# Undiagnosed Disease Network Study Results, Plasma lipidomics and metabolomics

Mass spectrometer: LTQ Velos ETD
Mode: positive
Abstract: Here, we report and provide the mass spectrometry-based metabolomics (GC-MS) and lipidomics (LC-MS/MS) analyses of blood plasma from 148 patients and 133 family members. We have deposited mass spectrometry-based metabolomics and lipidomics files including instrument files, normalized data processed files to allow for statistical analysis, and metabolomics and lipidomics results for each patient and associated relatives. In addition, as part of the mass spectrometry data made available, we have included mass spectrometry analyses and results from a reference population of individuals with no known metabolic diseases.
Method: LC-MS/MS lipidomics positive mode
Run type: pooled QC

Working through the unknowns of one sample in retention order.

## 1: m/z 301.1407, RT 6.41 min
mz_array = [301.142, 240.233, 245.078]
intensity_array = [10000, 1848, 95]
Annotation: Ion formula C16H22NaO4+; adduct and structure open. This ion alone may not settle the call.

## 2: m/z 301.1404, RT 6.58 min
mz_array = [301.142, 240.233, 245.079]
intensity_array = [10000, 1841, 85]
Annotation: Ion formula C16H22NaO4+; adduct and structure open. This ion alone may not settle the call.

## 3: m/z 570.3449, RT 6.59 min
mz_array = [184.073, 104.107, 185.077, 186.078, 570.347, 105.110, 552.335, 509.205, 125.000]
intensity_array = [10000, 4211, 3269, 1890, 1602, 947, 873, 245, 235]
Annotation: Likely the lipid LPC 22:6 (C30H50NO7P, [M+H]+). The selected precursor is its M+2 isotope peak.

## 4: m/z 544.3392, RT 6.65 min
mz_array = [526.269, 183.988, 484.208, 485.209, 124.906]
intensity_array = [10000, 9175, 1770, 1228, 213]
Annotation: Best ion formula, uncertain: C28H51NO7P+. A better scan would help confirm this. Much of the strong signal is not assigned to this ion.

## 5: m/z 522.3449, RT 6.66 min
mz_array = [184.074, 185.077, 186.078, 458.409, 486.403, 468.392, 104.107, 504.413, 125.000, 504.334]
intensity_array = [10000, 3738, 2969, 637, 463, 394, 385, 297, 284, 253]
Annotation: Best ion formula, uncertain: C26H51NO7P+. The selected precursor is its M+2 isotope peak.

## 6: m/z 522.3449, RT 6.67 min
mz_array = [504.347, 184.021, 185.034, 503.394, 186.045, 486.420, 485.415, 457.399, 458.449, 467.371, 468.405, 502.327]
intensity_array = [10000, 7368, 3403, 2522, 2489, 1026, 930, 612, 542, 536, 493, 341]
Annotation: Best ion formula, uncertain: C26H51NO7P+. The selected precursor is its M+2 isotope peak.

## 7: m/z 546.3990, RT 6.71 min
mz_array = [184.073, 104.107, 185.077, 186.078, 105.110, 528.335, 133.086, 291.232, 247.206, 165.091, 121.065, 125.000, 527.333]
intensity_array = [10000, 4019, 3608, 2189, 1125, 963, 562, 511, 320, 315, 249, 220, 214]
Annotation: Fragments with one fitting formula: 133.086 C6H13O3+, 104.107 C5H14NO+. Often a marker: 104.107 (choline); isomers are possible.

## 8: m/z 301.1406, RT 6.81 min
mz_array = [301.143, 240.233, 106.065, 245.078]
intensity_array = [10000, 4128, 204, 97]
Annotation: Best ion formula, uncertain: C16H22NaO4+.

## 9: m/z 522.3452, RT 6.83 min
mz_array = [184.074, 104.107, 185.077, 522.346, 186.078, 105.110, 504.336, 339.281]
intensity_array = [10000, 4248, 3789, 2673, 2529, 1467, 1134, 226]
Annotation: Likely the lipid LPC 18:2 (C26H50NO7P, [M+H]+). The selected precursor is its M+2 isotope peak.

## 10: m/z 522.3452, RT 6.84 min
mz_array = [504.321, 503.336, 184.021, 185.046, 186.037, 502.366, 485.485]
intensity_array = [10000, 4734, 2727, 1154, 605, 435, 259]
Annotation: Likely the lipid LPC 18:2 (C26H50NO7P, [M+H]+). The selected precursor is its M+2 isotope peak.

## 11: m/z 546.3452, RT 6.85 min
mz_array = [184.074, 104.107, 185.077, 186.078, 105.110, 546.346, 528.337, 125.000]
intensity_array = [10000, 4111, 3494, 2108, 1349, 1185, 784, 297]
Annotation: Best ion formula, uncertain: C28H51NO7P+. The selected precursor is its M+2 isotope peak.

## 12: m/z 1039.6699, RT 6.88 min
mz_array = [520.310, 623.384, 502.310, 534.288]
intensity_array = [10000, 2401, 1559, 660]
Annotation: Best ion formula, uncertain: C52H101N2O14P2+. A better scan would help confirm this. Much of the strong signal is not assigned to this ion.

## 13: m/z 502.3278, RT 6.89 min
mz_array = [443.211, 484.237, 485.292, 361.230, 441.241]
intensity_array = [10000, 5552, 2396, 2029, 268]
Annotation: Best ion formula, uncertain: C26H49NO6P+. A better scan would help confirm this. Much of the strong signal is not assigned to this ion.

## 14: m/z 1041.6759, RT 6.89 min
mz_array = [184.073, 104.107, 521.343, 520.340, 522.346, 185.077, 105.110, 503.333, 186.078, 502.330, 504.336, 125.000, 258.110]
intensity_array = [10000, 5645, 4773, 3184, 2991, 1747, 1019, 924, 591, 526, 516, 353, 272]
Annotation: Best ion formula, uncertain: C52H101N2O14P2+. The selected precursor is its M+2 isotope peak.

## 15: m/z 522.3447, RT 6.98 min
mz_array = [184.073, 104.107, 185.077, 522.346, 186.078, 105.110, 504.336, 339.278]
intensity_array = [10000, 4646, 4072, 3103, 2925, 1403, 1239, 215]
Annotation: Losses from the precursor: H2O to 504.336. Fragments with one fitting formula: 104.107 C5H14NO+. Often a marker: 104.107 (choline); isomers are possible.

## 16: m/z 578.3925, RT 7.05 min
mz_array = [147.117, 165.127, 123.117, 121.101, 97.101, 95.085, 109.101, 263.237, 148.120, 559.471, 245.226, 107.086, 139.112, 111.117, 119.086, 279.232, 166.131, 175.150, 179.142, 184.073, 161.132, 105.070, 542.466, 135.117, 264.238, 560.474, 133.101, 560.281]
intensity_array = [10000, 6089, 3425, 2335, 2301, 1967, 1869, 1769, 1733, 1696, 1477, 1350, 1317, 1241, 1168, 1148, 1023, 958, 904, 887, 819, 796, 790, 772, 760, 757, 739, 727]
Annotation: Fragments with one fitting formula: 165.127 C11H17O+, 147.117 C11H15+, 139.112 C9H15O+, 135.117 C10H15+, 133.101 C10H13+, 123.117 C9H15+, 121.101 C9H13+, 119.086 C9H11+, 111.117 C8H15+, 109.101 C8H13+, 107.086 C8H11+, 105.070 C8H9+, 97.101 C7H13+, 95.085 C7H11+.

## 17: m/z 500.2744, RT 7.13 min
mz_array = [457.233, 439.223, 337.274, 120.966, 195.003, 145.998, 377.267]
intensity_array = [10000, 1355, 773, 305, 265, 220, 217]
label = ["C21H39NaO7P+", "C21H37NaO6P+", "C21H37O3+", "", "", "", ""]
Annotation: Tentatively the lipid LPE 18:2 (C23H44NO7P, [M+Na]+).

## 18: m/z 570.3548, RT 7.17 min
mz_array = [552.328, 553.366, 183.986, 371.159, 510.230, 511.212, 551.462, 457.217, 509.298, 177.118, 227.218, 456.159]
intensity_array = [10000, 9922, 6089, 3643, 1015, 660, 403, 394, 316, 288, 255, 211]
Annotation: Best ion formula, uncertain: C30H53NO7P+. A better scan would help confirm this. Much of the strong signal is not assigned to this ion.

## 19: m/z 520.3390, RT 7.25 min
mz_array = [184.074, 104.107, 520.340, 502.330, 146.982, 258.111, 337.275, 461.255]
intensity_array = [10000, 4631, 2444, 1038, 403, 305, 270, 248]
label = ["C5H15NO4P+", "C5H14NO+", "C26H51NO7P+ (precursor)", "C26H49NO6P+", "", "", "", ""]
Annotation: Likely formula C26H50NO7P ([M+H]+, ion C26H51NO7P+). Likely class: Glycerophospholipids.
